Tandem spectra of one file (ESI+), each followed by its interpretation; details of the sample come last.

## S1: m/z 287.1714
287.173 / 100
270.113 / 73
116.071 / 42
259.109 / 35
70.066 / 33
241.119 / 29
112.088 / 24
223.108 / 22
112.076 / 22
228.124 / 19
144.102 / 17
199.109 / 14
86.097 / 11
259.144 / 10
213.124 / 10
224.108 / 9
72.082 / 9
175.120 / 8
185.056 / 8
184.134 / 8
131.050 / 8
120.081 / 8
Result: Low-mass fragments fit 144.102 C7H14NO2+, 120.081 C8H10N+, 116.071 C5H10NO2+, 112.088 C5H10N3+, 112.076 C6H10NO+, 86.097 C5H12N+, 72.082 C4H10N+, 70.066 C4H8N+. Commonly read as 70.066 (proline immonium), though other structures fit. RT = 7.7 min

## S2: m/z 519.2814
70.066 / 100 "C4H8N+"
86.097 / 81 "C5H12N+"
197.129 / 68 "C10H17N2O2+"
277.155 / 66 "C15H21N2O3+"
243.134 / 56 "C11H19N2O4+"
132.102 / 52 "C6H14NO2+"
136.076 / 35 "C8H10NO+"
116.071 / 28 "C5H10NO2+"
72.081 / 26 "C4H10N+"
213.123 / 22
84.045 / 20 "C4H6NO+"
110.072 / 19 "C5H8N3+"
501.186 / 15
249.161 / 14 "C14H21N2O2+"
120.081 / 14 "C8H10N+"
84.081 / 12 "C5H10N+"
178.087 / 11 "C10H12NO2+"
473.198 / 11
245.114 / 10 "C10H17N2O5+"
111.044 / 9 "C6H7O2+"
275.139 / 9
144.102 / 9 "C7H14NO2+"
Result: Likely formula C26H38N4O7 ([M+H]+, ion C26H39N4O7+). RT = 7.7 min

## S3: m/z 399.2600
86.097 / 100 "C5H12N+"
189.124 / 17 "C8H17N2O3+"
70.066 / 16 "C4H8N+"
72.082 / 14 "C4H10N+"
183.150 / 13 "C10H19N2O+"
144.102 / 11 "C7H14NO2+"
183.114 / 10 "C9H15N2O2+"
116.071 / 9 "C5H10NO2+"
211.145 / 7 "C11H19N2O2+"
381.156 / 7
101.072 / 5 "C4H9N2O+"
195.113 / 5 "C10H15N2O2+"
177.103 / 4 "C10H13N2O+"
244.097 / 3
211.109 / 3
185.128 / 3
229.156 / 3
213.124 / 2
237.124 / 2
84.045 / 2
175.107 / 2
Result: Ion formula probably C19H35N4O5+. RT = 7.7 min

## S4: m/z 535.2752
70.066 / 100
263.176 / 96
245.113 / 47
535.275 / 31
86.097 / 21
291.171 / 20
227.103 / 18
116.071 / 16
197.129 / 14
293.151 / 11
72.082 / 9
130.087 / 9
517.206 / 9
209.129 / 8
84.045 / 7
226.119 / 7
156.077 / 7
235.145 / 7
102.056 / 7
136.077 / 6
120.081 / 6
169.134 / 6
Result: Low-mass fragments fit 169.134 C9H17N2O+, 156.077 C6H10N3O2+, 136.077 C8H10NO+, 130.087 C6H12NO2+, 120.081 C8H10N+, 116.071 C5H10NO2+, 102.056 C4H8NO2+, 86.097 C5H12N+, 84.045 C4H6NO+, 72.082 C4H10N+, 70.066 C4H8N+. Commonly read as 86.097 (leucine or isoleucine immonium), 70.066 (proline immonium), though other structures fit. RT = 7.7 min

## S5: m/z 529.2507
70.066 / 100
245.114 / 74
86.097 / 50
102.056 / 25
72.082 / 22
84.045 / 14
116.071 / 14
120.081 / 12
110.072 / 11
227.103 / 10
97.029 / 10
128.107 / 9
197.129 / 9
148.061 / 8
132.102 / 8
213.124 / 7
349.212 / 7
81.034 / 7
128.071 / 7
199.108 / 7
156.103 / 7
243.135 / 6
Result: Ranked ion formulas (unconfirmed): C23H37N4O10+ (score 0.08, explains 97%). Low-mass fragments fit 156.103 C8H14NO2+, 132.102 C6H14NO2+, 128.107 C7H14NO+, 128.071 C6H10NO2+, 120.081 C8H10N+, 116.071 C5H10NO2+, 110.072 C5H8N3+, 102.056 C4H8NO2+, 97.029 C5H5O2+, 86.097 C5H12N+, 84.045 C4H6NO+, 72.082 C4H10N+, 70.066 C4H8N+. Commonly read as 86.097 (leucine or isoleucine immonium), 70.066 (proline immonium), though other structures fit. RT = 7.7 min

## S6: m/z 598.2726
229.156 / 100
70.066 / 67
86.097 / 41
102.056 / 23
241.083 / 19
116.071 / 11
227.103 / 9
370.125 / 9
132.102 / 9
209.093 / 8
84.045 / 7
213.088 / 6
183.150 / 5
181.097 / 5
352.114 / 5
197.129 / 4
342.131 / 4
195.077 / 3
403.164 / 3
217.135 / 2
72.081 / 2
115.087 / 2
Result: Low-mass fragments fit 132.102 C6H14NO2+, 116.071 C5H10NO2+, 102.056 C4H8NO2+, 86.097 C5H12N+, 84.045 C4H6NO+, 70.066 C4H8N+. Commonly read as 86.097 (leucine or isoleucine immonium), 70.066 (proline immonium), though other structures fit. RT = 7.7 min

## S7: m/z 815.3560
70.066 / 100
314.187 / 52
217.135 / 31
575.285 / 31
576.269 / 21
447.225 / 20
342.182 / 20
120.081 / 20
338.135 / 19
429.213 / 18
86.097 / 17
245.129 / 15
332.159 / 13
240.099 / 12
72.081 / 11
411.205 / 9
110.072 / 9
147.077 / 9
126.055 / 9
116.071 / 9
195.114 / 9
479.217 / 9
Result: Low-mass fragments fit 147.077 C5H11N2O3+, 126.055 C6H8NO2+, 120.081 C8H10N+, 116.071 C5H10NO2+, 110.072 C5H8N3+, 72.081 C4H10N+, 70.066 C4H8N+. Commonly read as 120.081 (phenylalanine immonium), 70.066 (proline immonium), though other structures fit. RT = 7.7 min

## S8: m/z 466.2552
144.102 / 100 "C7H14NO2+"
86.097 / 16 "C5H12N+"
257.186 / 12 "C13H25N2O3+"
70.066 / 3
295.165 / 2
Result: Likely formula C23H35N3O7 ([M+H]+, ion C23H36N3O7+). RT = 7.7 min

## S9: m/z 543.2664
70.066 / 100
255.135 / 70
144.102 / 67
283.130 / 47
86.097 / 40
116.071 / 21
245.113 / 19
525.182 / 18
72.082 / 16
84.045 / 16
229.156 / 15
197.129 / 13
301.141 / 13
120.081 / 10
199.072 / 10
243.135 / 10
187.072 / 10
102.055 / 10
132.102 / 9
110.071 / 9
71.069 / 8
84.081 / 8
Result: Low-mass fragments fit 144.102 C7H14NO2+, 132.102 C6H14NO2+, 120.081 C8H10N+, 116.071 C5H10NO2+, 110.071 C5H8N3+, 102.055 C4H8NO2+, 86.097 C5H12N+, 84.081 C5H10N+, 84.045 C4H6NO+, 70.066 C4H8N+. Commonly read as 86.097 (leucine or isoleucine immonium), 84.045 (glutamate or glutamine fragment), 70.066 (proline immonium), though other structures fit. RT = 7.7 min

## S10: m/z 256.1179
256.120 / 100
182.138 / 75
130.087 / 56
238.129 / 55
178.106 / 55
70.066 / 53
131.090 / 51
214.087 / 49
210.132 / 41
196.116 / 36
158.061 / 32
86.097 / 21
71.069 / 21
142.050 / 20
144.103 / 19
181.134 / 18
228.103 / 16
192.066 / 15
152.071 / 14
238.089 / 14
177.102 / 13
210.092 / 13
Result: Ion formula C12H18NO5+; adduct and structure open. A better scan would help confirm this. RT = 7.7 min

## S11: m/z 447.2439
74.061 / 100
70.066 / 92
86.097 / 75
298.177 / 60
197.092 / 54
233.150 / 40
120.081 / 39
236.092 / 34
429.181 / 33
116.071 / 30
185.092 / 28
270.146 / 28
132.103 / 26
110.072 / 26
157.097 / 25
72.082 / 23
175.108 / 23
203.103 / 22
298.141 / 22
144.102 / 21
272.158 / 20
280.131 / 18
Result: Low-mass fragments fit 144.102 C7H14NO2+, 132.103 C6H14NO2+, 120.081 C8H10N+, 116.071 C5H10NO2+, 110.072 C5H8N3+, 86.097 C5H12N+, 74.061 C3H8NO+, 72.082 C4H10N+, 70.066 C4H8N+. Commonly read as 120.081 (phenylalanine immonium), 110.072 (histidine immonium), 86.097 (leucine or isoleucine immonium), though other structures fit. RT = 7.7 min

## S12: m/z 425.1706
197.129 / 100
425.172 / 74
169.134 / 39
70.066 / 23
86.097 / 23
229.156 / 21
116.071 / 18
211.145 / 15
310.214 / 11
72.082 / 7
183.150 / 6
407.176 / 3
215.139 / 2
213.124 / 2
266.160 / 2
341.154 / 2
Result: Ranked ion formulas (unconfirmed): C23H25N2O6+ (score 0.65, explains 81%). Top candidate: [M+H]+ of C23H24N2O6. If C23H25N2O6+: fragments: 211.145 C11H19N2O2+, 197.129 C10H17N2O2+, 169.134 C9H17N2O+, 116.071 C5H10NO2+, 86.097 C5H12N+, 72.082 C4H10N+, 70.066 C4H8N+. RT = 7.8 min

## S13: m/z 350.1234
350.124 / 100 "C17H20NO7+ precursor"
236.056 / 86 "C11H10NO5+"
221.046 / 68 "C11H9O5+"
70.066 / 40 "C4H8N+"
216.103 / 36 "C13H14NO2+"
304.165 / 34
332.113 / 30
218.046 / 29 "C11H8NO4+"
273.125 / 21
332.156 / 20
86.097 / 18 "C5H12N+"
221.129 / 17
177.056 / 16 "C10H9O3+"
304.120 / 16 "C16H18NO5+"
260.105 / 14 "C15H16O4+•"
116.071 / 12 "C5H10NO2+"
186.092 / 11 "C12H12NO+"
197.129 / 11
286.108 / 10 "C16H16NO4+"
120.081 / 10 "C8H10N+"
84.045 / 10 "C4H6NO+"
238.072 / 9 "C11H12NO5+"
Result: Likely formula C17H19NO7 ([M+H]+, ion C17H20NO7+). RT = 7.8 min

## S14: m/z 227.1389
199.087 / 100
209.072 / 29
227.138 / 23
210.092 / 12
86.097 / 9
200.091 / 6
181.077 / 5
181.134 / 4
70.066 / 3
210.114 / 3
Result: Ion formula probably C11H19N2O3+. May be an in-source fragment. RT = 7.8 min

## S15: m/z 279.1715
86.097 / 100 "C5H12N+"
87.100 / 47
167.081 / 43 "C8H11N2O2+"
234.161 / 18
262.109 / 10
166.087 / 8 "C9H12NO2+"
234.114 / 8 "C13H16NO3+"
70.066 / 7 "C4H8N+"
149.071 / 6 "C8H9N2O+"
168.066 / 6 "C8H10NO3+"
275.034 / 6
120.081 / 5 "C8H10N+"
220.098 / 5 "C12H14NO3+"
252.124 / 4
257.023 / 4
69.071 / 4 "C5H9+"
123.081 / 4
235.143 / 3
263.141 / 3
152.072 / 3
216.056 / 3
234.076 / 3
Result: Likely formula C15H22N2O3 ([M+H]+, ion C15H23N2O3+). RT = 7.8 min

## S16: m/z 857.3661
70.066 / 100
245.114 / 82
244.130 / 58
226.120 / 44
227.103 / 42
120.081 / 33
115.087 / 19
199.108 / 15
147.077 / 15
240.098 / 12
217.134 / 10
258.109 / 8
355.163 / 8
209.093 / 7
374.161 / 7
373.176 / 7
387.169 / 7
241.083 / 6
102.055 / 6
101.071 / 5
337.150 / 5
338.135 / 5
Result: Low-mass fragments fit 147.077 C5H11N2O3+, 120.081 C8H10N+, 115.087 C5H11N2O+, 102.055 C4H8NO2+, 101.071 C4H9N2O+, 70.066 C4H8N+. Commonly read as 120.081 (phenylalanine immonium), 70.066 (proline immonium), though other structures fit. RT = 7.8 min

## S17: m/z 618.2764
70.066 / 100 "C4H8N+"
263.140 / 94 "C14H19N2O3+"
360.193 / 89 "C19H26N3O4+"
227.103 / 41 "C10H15N2O4+"
279.135 / 24 "C14H19N2O4+"
226.120 / 17 "C10H16N3O3+"
86.097 / 16 "C5H12N+"
199.108 / 14 "C9H15N2O3+"
259.093 / 13 "C10H15N2O6+"
356.146 / 12 "C15H22N3O7+"
166.087 / 11 "C9H12NO2+"
116.071 / 10 "C5H10NO2+"
120.081 / 9 "C8H10N+"
209.092 / 9 "C10H13N2O3+"
217.135 / 9 "C13H17N2O+"
102.055 / 8 "C4H8NO2+"
195.114 / 7 "C10H15N2O2+"
126.056 / 6 "C6H8NO2+"
241.084 / 6 "C10H13N2O5+"
231.097 / 6
213.124 / 5 "C10H17N2O3+"
338.133 / 5
Result: Likely formula C29H39N5O10 ([M+H]+, ion C29H40N5O10+). RT = 7.8 min

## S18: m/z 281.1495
281.151 / 100 "C14H21N2O4+ precursor"
86.097 / 39 "C5H12N+"
236.176 / 36
168.066 / 21 "C8H10NO3+"
263.140 / 19 "C14H19N2O3+"
235.145 / 19 "C13H19N2O2+"
87.100 / 15
70.066 / 12 "C4H8N+"
152.071 / 9 "C8H10NO2+"
120.081 / 9 "C8H10N+"
167.081 / 9
194.082 / 9 "C10H12NO3+"
210.114 / 8 "C11H16NO3+"
264.124 / 8 "C14H18NO4+"
236.094 / 8 "C12H14NO4+"
195.112 / 7
142.123 / 7 "C8H16NO+"
235.074 / 7
96.045 / 7 "C5H6NO+"
122.061 / 7 "C7H8NO+"
254.083 / 6
72.081 / 6 "C4H10N+"
Result: Likely formula C14H20N2O4 ([M+H]+, ion C14H21N2O4+). RT = 7.8 min

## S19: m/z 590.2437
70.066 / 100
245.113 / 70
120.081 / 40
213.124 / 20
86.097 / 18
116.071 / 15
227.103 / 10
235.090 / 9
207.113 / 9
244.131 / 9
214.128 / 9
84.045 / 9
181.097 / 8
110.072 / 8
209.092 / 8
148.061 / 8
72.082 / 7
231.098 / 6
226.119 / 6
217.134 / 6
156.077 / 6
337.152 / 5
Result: Low-mass fragments fit 156.077 C6H10N3O2+, 148.061 C5H10NO4+, 120.081 C8H10N+, 116.071 C5H10NO2+, 110.072 C5H8N3+, 86.097 C5H12N+, 84.045 C4H6NO+, 72.082 C4H10N+, 70.066 C4H8N+. Commonly read as 120.081 (phenylalanine immonium), 86.097 (leucine or isoleucine immonium), 70.066 (proline immonium), though other structures fit. RT = 7.8 min

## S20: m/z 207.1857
207.186 / 100 "C13H23N2+ precursor"
137.108 / 14 "C8H13N2+"
71.086 / 3 "C5H11+"
179.119 / 3
84.961 / 2
147.092 / 2
175.040 / 2
161.108 / 1
162.055 / 1
190.087 / 1
119.050 / 1
161.060 / 1
147.044 / 1
125.987 / 1
180.066 / 1
Result: Ion formula probably C13H23N2+. RT = 7.8 min

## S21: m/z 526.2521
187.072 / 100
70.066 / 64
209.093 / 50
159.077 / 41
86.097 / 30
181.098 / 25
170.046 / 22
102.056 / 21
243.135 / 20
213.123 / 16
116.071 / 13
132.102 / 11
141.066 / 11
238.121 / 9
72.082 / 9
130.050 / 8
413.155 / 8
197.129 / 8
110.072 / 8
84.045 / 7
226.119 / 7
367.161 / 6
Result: Ranked ion formulas (unconfirmed): C26H37N3NaO7+ (score 0.18, explains 92%). Low-mass fragments fit 170.046 C7H8NO4+, 159.077 C6H11N2O3+, 141.066 C6H9N2O2+, 132.102 C6H14NO2+, 130.050 C5H8NO3+, 116.071 C5H10NO2+, 110.072 C5H8N3+, 102.056 C4H8NO2+, 86.097 C5H12N+, 84.045 C4H6NO+, 72.082 C4H10N+, 70.066 C4H8N+. Commonly read as 86.097 (leucine or isoleucine immonium), 70.066 (proline immonium), though other structures fit. RT = 7.8 min

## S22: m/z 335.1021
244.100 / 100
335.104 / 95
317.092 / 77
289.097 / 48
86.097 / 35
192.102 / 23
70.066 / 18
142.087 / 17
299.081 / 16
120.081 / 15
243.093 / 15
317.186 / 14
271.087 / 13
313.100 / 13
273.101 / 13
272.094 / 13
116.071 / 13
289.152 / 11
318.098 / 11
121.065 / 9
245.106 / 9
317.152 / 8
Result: Likely formula C19H14N2O4 ([M+H]+, ion C19H15N2O4+). RT = 7.8 min

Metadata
Source given for the study: cereal vinegar sediment (food)
Instrument: Q Exactive HF-X
Study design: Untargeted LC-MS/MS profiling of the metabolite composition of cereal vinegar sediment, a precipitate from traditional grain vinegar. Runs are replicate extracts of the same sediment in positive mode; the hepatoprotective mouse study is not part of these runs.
Method: positive mode, HSS T3, Q Exactive HF-X
Extract: 80% methanol
Material: cereal vinegar sediment
Data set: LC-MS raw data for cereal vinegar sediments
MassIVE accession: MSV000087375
